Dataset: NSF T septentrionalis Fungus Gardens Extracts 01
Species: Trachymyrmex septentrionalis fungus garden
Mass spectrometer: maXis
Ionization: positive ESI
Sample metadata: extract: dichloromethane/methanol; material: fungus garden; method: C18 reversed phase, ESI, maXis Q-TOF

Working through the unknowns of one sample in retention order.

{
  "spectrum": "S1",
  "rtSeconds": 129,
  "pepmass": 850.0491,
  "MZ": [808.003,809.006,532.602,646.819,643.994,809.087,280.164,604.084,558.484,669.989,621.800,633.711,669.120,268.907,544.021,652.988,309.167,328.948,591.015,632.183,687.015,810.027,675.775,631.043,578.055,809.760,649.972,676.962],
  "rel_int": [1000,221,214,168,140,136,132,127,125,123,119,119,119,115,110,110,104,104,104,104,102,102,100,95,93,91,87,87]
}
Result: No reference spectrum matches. No confident formula. Neutral losses: C3H6 to 808.003, C6H12O6 to 669.989.

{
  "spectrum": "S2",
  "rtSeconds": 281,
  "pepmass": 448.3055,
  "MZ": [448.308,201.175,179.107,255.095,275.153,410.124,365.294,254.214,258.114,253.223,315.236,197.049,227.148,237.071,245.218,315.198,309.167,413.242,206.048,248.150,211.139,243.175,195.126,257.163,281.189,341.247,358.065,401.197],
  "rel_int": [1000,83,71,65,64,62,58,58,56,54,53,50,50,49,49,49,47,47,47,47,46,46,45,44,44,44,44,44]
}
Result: Tentative composition C26H42NO5+. A better scan would help confirm this.

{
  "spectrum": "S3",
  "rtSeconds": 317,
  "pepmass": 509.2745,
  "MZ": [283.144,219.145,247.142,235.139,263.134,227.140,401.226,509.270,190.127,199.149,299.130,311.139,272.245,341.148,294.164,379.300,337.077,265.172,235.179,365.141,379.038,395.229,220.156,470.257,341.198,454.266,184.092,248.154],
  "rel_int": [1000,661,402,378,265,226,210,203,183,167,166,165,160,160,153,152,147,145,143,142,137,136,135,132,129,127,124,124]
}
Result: Tentative composition C28H37N4O5+. Confidence 0.59.

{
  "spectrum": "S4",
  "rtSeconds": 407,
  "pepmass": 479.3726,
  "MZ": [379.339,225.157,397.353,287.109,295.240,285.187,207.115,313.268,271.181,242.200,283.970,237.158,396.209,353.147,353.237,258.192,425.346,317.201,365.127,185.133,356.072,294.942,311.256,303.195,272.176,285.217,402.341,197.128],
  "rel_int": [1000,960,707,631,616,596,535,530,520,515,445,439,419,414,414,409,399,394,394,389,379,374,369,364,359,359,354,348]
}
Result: Tentative composition C29H51O5+. A better scan would help confirm this.

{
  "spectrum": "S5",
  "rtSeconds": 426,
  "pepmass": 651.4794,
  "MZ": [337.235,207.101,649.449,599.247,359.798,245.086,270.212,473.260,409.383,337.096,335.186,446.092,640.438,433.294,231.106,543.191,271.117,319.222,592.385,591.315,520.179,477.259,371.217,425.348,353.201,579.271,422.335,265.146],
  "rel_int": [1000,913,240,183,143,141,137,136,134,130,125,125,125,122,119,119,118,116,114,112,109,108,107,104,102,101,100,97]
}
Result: Tentative composition C36H68NaO8+.

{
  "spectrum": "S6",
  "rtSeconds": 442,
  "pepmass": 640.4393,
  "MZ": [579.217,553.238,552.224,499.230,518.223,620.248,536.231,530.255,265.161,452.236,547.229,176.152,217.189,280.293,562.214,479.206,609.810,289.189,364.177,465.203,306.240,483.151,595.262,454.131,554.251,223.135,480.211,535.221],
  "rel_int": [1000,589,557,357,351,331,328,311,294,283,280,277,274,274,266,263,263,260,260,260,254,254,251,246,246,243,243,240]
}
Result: Tentative composition C35H62NO9+. Another ion of the same compound would help confirm this. Some main peaks are unassigned, so the spectrum may be mixed.

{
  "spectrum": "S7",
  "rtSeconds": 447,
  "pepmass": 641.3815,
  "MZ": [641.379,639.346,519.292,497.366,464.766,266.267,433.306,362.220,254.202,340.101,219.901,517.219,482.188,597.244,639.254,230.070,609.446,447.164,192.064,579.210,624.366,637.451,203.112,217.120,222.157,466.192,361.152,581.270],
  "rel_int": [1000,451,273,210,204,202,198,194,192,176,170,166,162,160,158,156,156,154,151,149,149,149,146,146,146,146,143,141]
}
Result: Tentative composition C39H54NaO6+. Another ion of the same compound would help confirm this. Some main peaks are unassigned, so the spectrum may be mixed.

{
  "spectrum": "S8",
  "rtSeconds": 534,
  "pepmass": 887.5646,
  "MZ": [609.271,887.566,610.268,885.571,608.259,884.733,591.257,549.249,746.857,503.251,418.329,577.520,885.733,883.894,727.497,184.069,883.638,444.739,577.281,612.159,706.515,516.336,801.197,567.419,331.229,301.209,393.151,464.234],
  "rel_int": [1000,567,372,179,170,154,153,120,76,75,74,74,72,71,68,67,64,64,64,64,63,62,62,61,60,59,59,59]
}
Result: Tentative composition C55H75N4O6+. Class: Tetrapyrroles and derivatives. Confidence 0.57.
Possible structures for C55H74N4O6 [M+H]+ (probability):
- Bacteriochlorophyll B, CC=C1c2cc3[nH]c4c(c3C)C(=O)C(C(=O)OC)c4c3nc(cc4[nH]c(cc(n2)C1C)c(C(C)=O)c4C)C(C)C3CCC(=O)OCC=C(C)CCCC(C)CCCC(C)CCCC(C)C, p=0.20
- C=Cc1c2[nH]c(c1C)C=C1NC(=C3c4[nH]c(c(C)c4C(=O)C3C(=O)OC)C=c3[nH]c(c(C=O)c3CC)=C2)C(CCC(=O)OCC=C(C)CCCC(C)CCCC(C)CCCC(C)C)C1C, p=0.03
- other, p=0.77
